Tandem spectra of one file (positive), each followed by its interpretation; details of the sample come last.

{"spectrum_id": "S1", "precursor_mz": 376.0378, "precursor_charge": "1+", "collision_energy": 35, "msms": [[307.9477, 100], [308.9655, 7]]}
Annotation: Best ion formula, uncertain: C15H17Cl3N3O2+. Some main peaks are unassigned, so the spectrum may be mixed. It comes off at 14.0 min.

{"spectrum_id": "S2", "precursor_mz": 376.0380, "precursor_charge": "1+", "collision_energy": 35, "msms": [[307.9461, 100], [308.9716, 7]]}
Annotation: Ion formula C15H17Cl3N3O2+; adduct and structure open. A better scan would help confirm this. Some main peaks are unassigned, so the spectrum may be mixed. It comes off at 14.0 min.

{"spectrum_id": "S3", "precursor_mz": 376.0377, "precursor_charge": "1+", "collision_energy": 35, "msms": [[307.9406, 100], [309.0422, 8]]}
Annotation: Ion formula C15H17Cl3N3O2+; adduct and structure open. A better scan would help confirm this. Some main peaks are unassigned, so the spectrum may be mixed. It comes off at 14.0 min.

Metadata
Species named by the depositors: Cucurbita maxima
Mass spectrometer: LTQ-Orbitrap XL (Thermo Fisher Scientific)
This injection: isolate: KDRI2022_SE67_CM0001; organism: Cucurbita maxima; tissue: fruit; treatment: boiled
Title: LC-MS analysis of boiled squash
